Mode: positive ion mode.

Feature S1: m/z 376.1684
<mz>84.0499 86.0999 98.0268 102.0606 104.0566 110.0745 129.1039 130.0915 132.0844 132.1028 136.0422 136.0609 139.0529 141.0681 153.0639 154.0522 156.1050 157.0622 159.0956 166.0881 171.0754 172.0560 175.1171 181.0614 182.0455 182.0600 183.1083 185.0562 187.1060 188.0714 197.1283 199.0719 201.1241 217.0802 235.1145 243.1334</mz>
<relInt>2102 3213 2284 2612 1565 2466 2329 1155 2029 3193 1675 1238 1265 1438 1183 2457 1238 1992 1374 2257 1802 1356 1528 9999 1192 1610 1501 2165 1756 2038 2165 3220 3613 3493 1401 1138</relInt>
Tentative composition C15H26N3O8+. This scan alone may not settle the call. RT = 141 s

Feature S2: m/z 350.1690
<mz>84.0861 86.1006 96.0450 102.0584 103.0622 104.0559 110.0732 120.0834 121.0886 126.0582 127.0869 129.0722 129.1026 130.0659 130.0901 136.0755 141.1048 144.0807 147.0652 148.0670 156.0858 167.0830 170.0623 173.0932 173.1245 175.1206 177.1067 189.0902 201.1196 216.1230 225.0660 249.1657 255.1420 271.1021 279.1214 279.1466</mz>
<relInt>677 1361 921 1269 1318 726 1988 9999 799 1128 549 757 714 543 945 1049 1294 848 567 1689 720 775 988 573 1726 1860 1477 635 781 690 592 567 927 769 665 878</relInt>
By mass alone: 144.0807 C10H10N+, 130.0659 C9H8N+, 129.1026 C6H13N2O+, 127.0869 C6H11N2O+, 96.0450 C5H6NO+. RT = 144 s

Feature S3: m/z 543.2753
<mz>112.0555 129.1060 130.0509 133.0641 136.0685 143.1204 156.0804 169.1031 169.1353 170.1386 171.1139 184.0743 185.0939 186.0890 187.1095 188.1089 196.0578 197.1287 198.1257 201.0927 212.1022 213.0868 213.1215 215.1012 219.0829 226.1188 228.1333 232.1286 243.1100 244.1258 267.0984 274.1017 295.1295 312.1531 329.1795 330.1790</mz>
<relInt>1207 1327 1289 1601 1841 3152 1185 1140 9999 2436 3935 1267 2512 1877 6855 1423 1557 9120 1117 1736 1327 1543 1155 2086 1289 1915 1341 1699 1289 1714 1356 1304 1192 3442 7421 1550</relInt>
<assignment>"" "" "C5H8NO3+" "C9H9O+" "" "" "C11H10N+" "" "" "" "C8H15N2O2+" "C10H8N4+•" "" "" "" "" "" "C10H17N2O2+" "" "" "" "C9H13N2O4+" "C8H15N5O2+•" "C7H13N5O3+•" "" "C10H16N3O3+" "C8H16N6O2+•" "C9H18N3O4+" "" "C5H18N5O6+" "" "" "" "" "" ""</assignment>
Ion C23H39N6O9+, likely [M+H]+ of C23H38N6O9; structure open. This scan alone may not settle the call. RT = 145 s

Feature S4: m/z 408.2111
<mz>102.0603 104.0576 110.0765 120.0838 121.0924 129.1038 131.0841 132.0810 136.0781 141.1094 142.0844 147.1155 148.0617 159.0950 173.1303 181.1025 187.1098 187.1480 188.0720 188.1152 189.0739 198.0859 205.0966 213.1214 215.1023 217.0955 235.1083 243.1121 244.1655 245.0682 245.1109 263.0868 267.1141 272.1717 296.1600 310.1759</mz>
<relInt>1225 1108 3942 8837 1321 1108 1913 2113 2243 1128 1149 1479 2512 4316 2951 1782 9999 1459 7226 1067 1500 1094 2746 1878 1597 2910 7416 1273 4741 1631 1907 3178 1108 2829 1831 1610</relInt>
Tentative composition C20H30N3O6+. RT = 146 s

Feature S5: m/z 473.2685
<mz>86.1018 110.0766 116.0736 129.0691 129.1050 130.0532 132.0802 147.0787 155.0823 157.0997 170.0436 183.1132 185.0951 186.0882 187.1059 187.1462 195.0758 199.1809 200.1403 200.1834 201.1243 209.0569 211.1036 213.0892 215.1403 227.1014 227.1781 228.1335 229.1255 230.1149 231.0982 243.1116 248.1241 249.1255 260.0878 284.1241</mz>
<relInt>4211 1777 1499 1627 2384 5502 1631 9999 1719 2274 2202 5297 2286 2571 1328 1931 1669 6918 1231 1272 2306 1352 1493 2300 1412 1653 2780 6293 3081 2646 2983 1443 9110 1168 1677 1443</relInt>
By mass alone: 132.0802 C9H10N+. RT = 150 s

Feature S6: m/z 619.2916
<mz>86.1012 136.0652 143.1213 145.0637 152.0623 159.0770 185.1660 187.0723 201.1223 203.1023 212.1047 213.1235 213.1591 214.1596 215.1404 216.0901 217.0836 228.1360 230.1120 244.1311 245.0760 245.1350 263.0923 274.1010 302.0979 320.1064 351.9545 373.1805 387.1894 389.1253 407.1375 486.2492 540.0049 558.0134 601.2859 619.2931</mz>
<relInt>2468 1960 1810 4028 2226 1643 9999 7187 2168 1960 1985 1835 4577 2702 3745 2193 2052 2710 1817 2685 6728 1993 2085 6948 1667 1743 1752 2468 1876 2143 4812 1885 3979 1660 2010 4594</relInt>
Losses from the precursor: H2O to 601.2859. RT = 150 s

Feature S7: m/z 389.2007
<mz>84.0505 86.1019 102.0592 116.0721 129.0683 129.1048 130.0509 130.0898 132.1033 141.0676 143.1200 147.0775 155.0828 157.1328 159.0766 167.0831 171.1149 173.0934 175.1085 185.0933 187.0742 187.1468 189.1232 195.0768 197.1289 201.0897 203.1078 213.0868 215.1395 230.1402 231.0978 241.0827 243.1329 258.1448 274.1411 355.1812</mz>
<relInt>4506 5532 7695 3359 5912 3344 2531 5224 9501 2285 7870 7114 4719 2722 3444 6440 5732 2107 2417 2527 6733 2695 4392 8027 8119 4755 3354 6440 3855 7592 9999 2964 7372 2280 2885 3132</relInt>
Tentative composition C16H29N4O7+. RT = 152 s

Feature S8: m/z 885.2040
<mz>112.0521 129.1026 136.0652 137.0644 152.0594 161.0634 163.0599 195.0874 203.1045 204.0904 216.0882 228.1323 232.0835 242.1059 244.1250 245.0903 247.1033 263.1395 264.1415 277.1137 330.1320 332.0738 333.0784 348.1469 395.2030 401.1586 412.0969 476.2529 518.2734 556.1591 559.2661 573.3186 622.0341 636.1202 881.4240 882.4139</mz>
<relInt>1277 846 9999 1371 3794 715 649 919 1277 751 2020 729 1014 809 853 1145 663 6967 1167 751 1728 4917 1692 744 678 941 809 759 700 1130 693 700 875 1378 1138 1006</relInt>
<assignment>"" "C6H13N2O+" "" "" "" "" "" "" "" "" "" "" "" "" "" "" "" "" "" "" "" "" "" "" "" "" "" "" "" "" "" "C28H37N12O2+" "" "" "" ""</assignment>
[M+H]+ of C30H38N12O16P2; a weak lead is Cc1cn(C2CC(OP(=O)(O)OCC3OC(n4cnc5c(N)ncnc54)CC3OP(=O)(O)OCC3OC(n4cnc5c(=O)[nH]c(N)nc54)CC3O)C(CO)O2)c(=O)[nH]c1=O or something close to it. Likely class: Pyrimidine nucleotides. RT = 153 s.
Ranked candidates for C30H38N12O16P2 [M+H]+: 0.34 Cc1cn(C2CC(OP(=O)(O)OCC3OC(n4cnc5c(N)ncnc54)CC3OP(=O)(O)OCC3OC(n4cnc5c(=O)[nH]c(N)nc54)CC3O)C(CO)O2)c(=O)[nH]c1=O; 0.17 Cc1cn(C2CC(O)C(COP(=O)(O)OC3CC(n4cnc5c(=O)[nH]c(N)nc54)OC3COP(=O)(O)OC3CC(n4cnc5c(N)ncnc54)OC3CO)O2)c(=O)[nH]c1=O; 0.14 Cc1cn(C2CC(OP(=O)(O)OCC3OC(n4cnc5c(=O)[nH]c(N)nc54)CC3OP(=O)(O)OCC3OC(n4cnc5c(N)ncnc54)CC3O)C(CO)O2)c(=O)[nH]c1=O; 0.05 Cc1cn(C2CC(O)C(COP(=O)(O)OC3CC(n4cnc5c(N)ncnc54)OC3COP(=O)(O)OC3CC(n4cnc5c(=O)[nH]c(N)nc54)OC3CO)O2)c(=O)[nH]c1=O; 0.03 Cc1cn(C2CC(OP(=O)(O)OCC3OC(n4cnc5c(=O)[nH]c(N)nc54)CC3O)C(COP(=O)(O)OC3CC(n4cnc5c(N)ncnc54)OC3CO)O2)c(=O)[nH]c1=O; 0.27 none of these

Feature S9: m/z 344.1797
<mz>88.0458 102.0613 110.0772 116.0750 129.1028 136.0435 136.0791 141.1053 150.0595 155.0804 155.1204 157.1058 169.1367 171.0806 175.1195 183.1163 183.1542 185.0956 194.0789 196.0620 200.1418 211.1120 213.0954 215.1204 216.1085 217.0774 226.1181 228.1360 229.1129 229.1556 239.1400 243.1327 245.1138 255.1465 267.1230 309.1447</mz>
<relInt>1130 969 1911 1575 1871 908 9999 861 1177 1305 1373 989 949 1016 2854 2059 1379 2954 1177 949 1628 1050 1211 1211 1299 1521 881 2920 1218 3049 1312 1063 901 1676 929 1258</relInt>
Tentative composition C15H26N3O6+. Another ion of the same compound would help confirm this. RT = 154 s

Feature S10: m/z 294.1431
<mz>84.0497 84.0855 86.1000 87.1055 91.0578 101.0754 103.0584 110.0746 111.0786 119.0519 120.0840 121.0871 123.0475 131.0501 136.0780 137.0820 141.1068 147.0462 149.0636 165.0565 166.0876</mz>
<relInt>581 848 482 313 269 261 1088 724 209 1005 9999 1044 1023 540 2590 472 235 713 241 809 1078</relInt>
Tentative composition C14H20N3O4+. The call may need more than this one scan. Some main peaks are unassigned, so the spectrum may be mixed. RT = 157 s

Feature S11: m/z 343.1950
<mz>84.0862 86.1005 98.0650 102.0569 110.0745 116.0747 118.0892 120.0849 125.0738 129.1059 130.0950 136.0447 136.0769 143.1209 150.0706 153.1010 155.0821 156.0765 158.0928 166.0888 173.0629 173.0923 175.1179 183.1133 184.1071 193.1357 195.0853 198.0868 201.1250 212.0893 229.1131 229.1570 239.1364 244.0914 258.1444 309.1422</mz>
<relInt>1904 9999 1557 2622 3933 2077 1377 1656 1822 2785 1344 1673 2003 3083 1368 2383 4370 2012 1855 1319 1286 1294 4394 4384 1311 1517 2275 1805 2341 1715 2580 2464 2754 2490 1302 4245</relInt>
By mass alone: 173.0923 C7H13N2O3+. RT = 158 s

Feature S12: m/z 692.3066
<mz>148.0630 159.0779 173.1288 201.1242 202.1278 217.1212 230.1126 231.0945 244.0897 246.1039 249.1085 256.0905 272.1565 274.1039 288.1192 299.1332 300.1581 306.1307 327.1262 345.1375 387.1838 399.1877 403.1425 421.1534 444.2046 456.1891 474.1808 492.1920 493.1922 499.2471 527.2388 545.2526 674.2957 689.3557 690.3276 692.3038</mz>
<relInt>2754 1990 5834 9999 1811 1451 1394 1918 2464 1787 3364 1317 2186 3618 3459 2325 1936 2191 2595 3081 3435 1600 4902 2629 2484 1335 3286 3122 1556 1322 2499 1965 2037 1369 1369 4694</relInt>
By mass alone: 173.1288 C8H17N2O2+. Ranked ion formulas (unconfirmed): C36H46N5O7S+ 0.10. RT = 159 s

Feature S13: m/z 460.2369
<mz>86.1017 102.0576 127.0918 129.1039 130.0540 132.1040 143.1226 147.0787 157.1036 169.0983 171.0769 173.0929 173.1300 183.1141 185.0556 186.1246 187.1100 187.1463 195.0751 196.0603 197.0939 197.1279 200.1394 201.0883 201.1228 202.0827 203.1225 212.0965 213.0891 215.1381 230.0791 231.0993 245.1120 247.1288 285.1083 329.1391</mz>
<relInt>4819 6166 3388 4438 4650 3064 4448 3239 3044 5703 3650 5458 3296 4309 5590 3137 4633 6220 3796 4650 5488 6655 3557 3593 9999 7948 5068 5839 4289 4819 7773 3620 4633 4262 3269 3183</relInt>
<assignment>"" "" "" "" "" "" "" "C8H9N3+•" "" "C8H13N2O2+" "C7H11N2O3+" "C7H13N2O3+" "" "" "C7H9N2O4+" "C8H16N3O2+" "C11H13N3+•" "" "C7H9N5O2+•" "C9H10NO4+" "C12H11N3+•" "C10H17N2O2+" "C9H18N3O2+" "" "C9H17N2O3+" "C7H12N3O4+" "" "" "C12H11N3O+•" "" "" "" "C8H15N5O4+•" "C10H19N2O5+" "C12H17N2O6+" ""</assignment>
Ion C19H34N5O8+, likely [M+H]+ of C19H33N5O8; structure open. This scan alone may not settle the call. RT = 161 s.
Ranked candidates for C19H33N5O8 [M+H]+: 0.14 CC(C)CC(NC(=O)C(CC(=O)O)NC(=O)C(CC(N)=O)NC(=O)C(N)C(C)C)C(=O)O; 0.03 CCC(C)C(NC(=O)C(CC(=O)O)NC(=O)C(CC(N)=O)NC(=O)C(N)C(C)C)C(=O)O (in silico); 0.83 none of these

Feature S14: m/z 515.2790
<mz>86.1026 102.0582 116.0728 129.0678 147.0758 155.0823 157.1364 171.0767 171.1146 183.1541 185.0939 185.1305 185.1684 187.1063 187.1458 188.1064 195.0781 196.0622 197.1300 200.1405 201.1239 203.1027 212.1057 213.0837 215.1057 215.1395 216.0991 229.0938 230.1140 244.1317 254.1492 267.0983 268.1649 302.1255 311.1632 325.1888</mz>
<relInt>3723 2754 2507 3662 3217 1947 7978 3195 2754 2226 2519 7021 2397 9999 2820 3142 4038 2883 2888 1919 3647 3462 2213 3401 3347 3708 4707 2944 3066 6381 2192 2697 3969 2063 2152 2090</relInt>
By mass alone: 171.0767 C7H11N2O3+, 147.0758 C5H11N2O3+. RT = 161 s

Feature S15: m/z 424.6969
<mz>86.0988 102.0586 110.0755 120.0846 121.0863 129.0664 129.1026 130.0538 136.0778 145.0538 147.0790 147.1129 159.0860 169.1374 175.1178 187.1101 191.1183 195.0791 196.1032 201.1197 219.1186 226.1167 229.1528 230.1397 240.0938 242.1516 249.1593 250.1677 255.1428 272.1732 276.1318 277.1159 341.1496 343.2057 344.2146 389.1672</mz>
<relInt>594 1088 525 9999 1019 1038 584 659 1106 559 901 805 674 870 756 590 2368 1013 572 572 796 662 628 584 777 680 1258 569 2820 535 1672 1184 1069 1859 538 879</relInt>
By mass alone: 147.1129 C6H15N2O2+, 129.1026 C6H13N2O+. RT = 161 s

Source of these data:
Source: Mus musculus
MS platform: maXis 4G
This injection: treatment: taurocholic acid gavage; extract: methanol-water (7:3); material: jejunum
Data set: Bile acids gavage experiment
Repository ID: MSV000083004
